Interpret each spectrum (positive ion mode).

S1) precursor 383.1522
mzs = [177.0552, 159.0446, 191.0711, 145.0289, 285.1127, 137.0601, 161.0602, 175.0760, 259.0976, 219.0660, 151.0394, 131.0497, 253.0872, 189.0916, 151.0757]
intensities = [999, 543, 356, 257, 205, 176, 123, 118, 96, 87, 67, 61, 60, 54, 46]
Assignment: Fragment formulas: 177.0552 C10H9O3+, 159.0446 C10H7O2+. Tentatively COc1cc(C=CC(=O)CC(=O)C=Cc2ccc(OC)c(OC)c2)ccc1O or a related isomer (C22H22O6, [M+H]+). (p = 0.52). tR 8.9 min.
Structure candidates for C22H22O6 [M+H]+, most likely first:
  COc1cc(C=CC(=O)CC(=O)C=Cc2ccc(OC)c(OC)c2)ccc1O (0.19)
  COc1cc(C=CC(=O)CC(=O)C=Cc2cc(C)c(O)c(OC)c2)ccc1O (0.17)
  1,8-bis(4-hydroxy-3-methoxyphenyl)octa-1,6-diene-3,5-dione, COc1cc(C=CC(=O)CC(=O)C=CCc2ccc(O)c(OC)c2)ccc1O (0.10)
  COC1=CC(C=CC(=O)C=C(O)C=Cc2ccc(O)c(OC)c2)=CCC=C1O (0.05)
  COc1cc(C=CC(=O)CC(=O)C(C)=Cc2ccc(O)c(OC)c2)ccc1O (in silico) (0.03)
  something else (0.46)

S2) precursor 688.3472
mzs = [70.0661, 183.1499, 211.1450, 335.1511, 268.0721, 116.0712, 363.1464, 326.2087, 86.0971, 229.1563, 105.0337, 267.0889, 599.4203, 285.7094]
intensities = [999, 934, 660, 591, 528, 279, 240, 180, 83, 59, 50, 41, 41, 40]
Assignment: Fragment formulas: 326.2087 C16H28N3O4+, 268.0721 C14H10N3O3+, 211.1450 C11H19N2O2+, 183.1499 C10H19N2O+, 116.0712 C5H10NO2+, 70.0661 C4H8N+. Tentative composition C36H46N7O7+. (p = 0.50). tR 10.0 min.

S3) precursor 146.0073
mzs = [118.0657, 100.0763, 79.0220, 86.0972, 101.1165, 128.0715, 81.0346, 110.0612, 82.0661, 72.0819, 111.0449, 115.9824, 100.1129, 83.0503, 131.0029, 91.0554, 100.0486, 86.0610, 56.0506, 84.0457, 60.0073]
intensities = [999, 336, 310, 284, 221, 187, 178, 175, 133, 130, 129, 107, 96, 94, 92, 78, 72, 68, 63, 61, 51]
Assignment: Unassigned. tR 9.1 min.

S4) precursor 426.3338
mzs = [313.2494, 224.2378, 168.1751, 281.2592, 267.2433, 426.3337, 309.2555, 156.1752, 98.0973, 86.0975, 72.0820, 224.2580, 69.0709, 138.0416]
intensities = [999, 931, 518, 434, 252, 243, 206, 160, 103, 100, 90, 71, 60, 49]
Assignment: Fragments: 313.2494 C17H33N2O3+, 309.2555 C18H33N2O2+, 281.2592 C17H33N2O+, 267.2433 C16H31N2O+, 224.2378 C15H30N+, 168.1751 C11H22N+. Tentative composition C23H44N3O4+. (p = 0.73). tR 9.8 min.

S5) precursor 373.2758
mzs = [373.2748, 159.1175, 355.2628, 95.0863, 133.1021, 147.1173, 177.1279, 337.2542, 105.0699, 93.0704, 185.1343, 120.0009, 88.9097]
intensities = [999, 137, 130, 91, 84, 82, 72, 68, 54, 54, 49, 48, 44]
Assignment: Precursor loses 2 H2O to 337.2542. Peaks explained: 159.1175 C12H15+, 133.1021 C10H13+, 95.0863 C7H11+. Tentative composition C24H37O3+. Likely class: Steroids and steroid derivatives. (p = 0.70). tR 10.3 min.
Structure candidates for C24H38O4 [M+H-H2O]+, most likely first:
  CC(CCC(=O)O)C1CCC2C3CC(=O)C4CC(O)CCC4(C)C3CCC12C (0.14)
  3a,7k-chenodeoxy-cholic-acid, CC(CCC(=O)O)C1CCC2C3C(=O)CC4CC(O)CCC4(C)C3CCC12C (0.08)
  something else (0.78)

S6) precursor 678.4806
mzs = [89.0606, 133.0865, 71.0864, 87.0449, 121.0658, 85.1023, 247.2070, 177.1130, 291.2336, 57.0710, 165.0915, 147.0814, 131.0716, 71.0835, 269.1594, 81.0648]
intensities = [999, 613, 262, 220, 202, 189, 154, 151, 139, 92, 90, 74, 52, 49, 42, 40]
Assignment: Fragment formulas: 133.0865 C6H13O3+, 89.0606 C4H9O2+, 71.0864 C5H11+. Tentatively CC(C)CCCCCCc1ccc(OCCOCCOCCOCCOCCOCCOCCOCCOCCOCCO)cc1 or a related isomer (C35H64O11, [M+NH4]+). Likely class: Phenol ethers. (p = 0.52). tR 11.3 min.
Structure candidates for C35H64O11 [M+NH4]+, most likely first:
  CCCCCCCCCc1ccc(OCCOCCOCCOCCOCCOCCOCCOCCOCCOCCO)cc1 (0.29)
  CCCCCCC(C)(C)c1ccc(OCCOCCOCCOCCOCCOCCOCCOCCOCCOCCO)cc1 (0.14)
  CC(C)C(C)CC(C)(C)c1ccc(OCCOCCOCCOCCOCCOCCOCCOCCOCCOCCO)cc1 (0.06)
  CC(C)CCCCCCc1ccc(OCCOCCOCCOCCOCCOCCOCCOCCOCCOCCO)cc1 (0.03)
  something else (0.48)

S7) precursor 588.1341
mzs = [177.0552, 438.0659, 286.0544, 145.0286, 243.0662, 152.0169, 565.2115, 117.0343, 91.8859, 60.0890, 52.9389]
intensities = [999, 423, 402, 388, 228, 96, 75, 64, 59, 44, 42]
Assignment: Ranked ion formulas (unconfirmed): C31H26NO9S+ 0.66. The first would be C31H25NO9S as [M+H]+. Under C31H26NO9S+: main product ions: 438.0659 C22H16NO7S+, 286.0544 C15H12NO3S+, 177.0552 C10H9O3+, 145.0286 C9H5O2+. tR 9.8 min.

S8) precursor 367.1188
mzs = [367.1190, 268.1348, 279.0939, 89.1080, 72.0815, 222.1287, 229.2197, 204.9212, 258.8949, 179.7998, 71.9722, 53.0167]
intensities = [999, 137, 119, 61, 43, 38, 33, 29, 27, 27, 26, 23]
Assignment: By mass alone: 89.1080 C4H13N2+, 72.0815 C4H10N+. tR 9.0 min.

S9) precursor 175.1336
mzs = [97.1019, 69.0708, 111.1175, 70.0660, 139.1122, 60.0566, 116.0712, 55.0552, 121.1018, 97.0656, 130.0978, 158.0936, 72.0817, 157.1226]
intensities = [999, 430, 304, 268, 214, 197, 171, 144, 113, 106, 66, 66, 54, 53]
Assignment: Precursor loses 2 H2O to 139.1122, 3 H2O to 121.1018, CH2O2 + H2O to 111.1175. By mass alone: 157.1226 C9H17O2+, 130.0978 C5H12N3O+, 116.0712 C5H10NO2+, 111.1175 C8H15+, 97.1019 C7H13+. tR 10.8 min.

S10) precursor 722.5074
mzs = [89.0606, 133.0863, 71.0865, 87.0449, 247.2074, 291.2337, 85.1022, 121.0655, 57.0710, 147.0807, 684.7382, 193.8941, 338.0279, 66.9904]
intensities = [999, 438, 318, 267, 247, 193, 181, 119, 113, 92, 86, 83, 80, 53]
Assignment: Fragment formulas: 133.0863 C6H13O3+, 89.0606 C4H9O2+, 87.0449 C4H7O2+, 71.0865 C5H11+. Tentatively CCCCCCCCCc1ccc(OCCOCCOCCOCCOCCOCCOCCOCCOCCOCCOCCO)cc1 or a related isomer (C37H68O12, [M+NH4]+). (p = 0.52). tR 11.3 min.
Structure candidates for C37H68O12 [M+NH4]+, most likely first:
  CCCCCCCCCc1ccc(OCCOCCOCCOCCOCCOCCOCCOCCOCCOCCOCCO)cc1 (0.37)
  CCCCCCC(C)(C)c1ccc(OCCOCCOCCOCCOCCOCCOCCOCCOCCOCCOCCO)cc1 (0.11)
  CCC(C)CCC(CC)c1ccc(OCCOCCOCCOCCOCCOCCOCCOCCOCCOCCOCCO)cc1 (0.06)
  something else (0.46)

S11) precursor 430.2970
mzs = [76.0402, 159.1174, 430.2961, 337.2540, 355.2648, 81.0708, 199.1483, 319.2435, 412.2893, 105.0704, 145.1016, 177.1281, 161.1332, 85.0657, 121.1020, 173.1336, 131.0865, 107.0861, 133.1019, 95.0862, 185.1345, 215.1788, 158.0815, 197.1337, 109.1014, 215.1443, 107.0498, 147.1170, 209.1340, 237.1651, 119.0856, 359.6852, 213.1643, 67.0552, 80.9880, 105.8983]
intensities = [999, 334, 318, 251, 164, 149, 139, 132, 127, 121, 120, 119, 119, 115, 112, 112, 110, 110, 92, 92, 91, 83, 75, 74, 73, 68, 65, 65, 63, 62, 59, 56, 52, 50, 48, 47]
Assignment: Precursor loses C2H5NO2 to 355.2648. Assigned ions: 337.2540 C24H33O+, 159.1174 C12H15+, 76.0402 C2H6NO2+. [M+H-2H2O]+ of C26H43NO6; best candidate, uncertain: glycohyocholic acid, CC(CCC(=O)NCC(=O)O)C1CCC2C3C(O)C(O)C4CC(O)CCC4(C)C3CCC12C. Likely class: Steroids and steroid derivatives. (p = 0.51). tR 8.9 min.
Structure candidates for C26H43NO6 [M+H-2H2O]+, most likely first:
  glycohyocholic acid, CC(CCC(=O)NCC(=O)O)C1CCC2C3C(O)C(O)C4CC(O)CCC4(C)C3CCC12C (0.51)
  something else (0.49)

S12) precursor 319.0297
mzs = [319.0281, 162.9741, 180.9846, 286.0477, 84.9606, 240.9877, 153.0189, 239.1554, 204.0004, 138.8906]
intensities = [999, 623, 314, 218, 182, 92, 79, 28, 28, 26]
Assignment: Likely inorganic or metal-containing ion. (p = 0.80). tR 9.1 min.

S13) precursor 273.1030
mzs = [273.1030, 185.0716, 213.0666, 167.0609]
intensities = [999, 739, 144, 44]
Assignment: Peaks explained: 185.0716 C11H9N2O+, 167.0609 C11H7N2+. Likely phenyl(9H-pyrido[3,4-b]indol-1-yl)methanone, O=C(c1ccccc1)c1nccc2c1[nH]c1ccccc12 (C18H12N2O, [M+H]+). (p = 0.70). tR 10.8 min.
Structure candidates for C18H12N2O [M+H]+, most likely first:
  phenyl(9H-pyrido[3,4-b]indol-1-yl)methanone, O=C(c1ccccc1)c1nccc2c1[nH]c1ccccc12 (0.70)
  something else (0.30)

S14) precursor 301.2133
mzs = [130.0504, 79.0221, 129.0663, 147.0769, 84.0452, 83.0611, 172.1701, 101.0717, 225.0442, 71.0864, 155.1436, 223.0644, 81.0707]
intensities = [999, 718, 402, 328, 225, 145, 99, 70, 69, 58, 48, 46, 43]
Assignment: Assigned ions: 172.1701 C10H22NO+, 147.0769 C5H11N2O3+, 130.0504 C5H8NO3+, 129.0663 C5H9N2O2+, 84.0452 C4H6NO+, 83.0611 C4H7N2+. [M+H]+ of C15H28N2O4; best candidate, uncertain: Gln-C10:0, CCCCCCCCCC(=O)NC(CCC(N)=O)C(=O)O. Likely class: Carboxylic acids and derivatives. (p = 0.64). tR 8.5 min.
Structure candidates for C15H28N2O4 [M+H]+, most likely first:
  Gln-C10:0, CCCCCCCCCC(=O)NC(CCC(N)=O)C(=O)O (0.64)
  2-amino-5-(decanoylamino)-5-oxopentanoic acid, CCCCCCCCCC(=O)NC(=O)CCC(N)C(=O)O (0.04)
  something else (0.32)

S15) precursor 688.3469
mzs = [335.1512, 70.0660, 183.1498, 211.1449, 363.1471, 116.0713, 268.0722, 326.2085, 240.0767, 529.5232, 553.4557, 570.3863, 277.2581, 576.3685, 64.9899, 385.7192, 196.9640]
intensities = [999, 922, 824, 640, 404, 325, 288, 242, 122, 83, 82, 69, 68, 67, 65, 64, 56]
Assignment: Fragments: 211.1449 C11H19N2O2+, 183.1498 C10H19N2O+, 70.0660 C4H8N+. Tentative composition C36H46N7O7+. (p = 0.50). tR 9.4 min.

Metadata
Mass spectrometer: Q Exactive
Time: 18 h
Treatment: chemical mixture added
Run type: medium control
Extract: methanol-water 1:1
Method: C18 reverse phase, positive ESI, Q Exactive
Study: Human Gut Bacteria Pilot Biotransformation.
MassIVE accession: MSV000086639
